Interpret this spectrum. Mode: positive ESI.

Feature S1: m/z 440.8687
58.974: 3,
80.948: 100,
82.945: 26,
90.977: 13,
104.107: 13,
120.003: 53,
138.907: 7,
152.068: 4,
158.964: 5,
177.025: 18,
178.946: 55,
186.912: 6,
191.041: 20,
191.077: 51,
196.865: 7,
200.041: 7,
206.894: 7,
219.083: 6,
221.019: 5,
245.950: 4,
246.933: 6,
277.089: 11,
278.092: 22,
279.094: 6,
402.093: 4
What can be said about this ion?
Likely inorganic or metal-containing ion. A better scan would help confirm this. Confidence 0.77. Eluted at 13 s.

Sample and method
Organism: Mus musculus
MS platform: Q Exactive
Material: feces
Treatment: mono-colonized with Campylobacter jejuni
Title: Mono-Colonized GF Reporter Mice
Keywords: Germ-free, Mouse
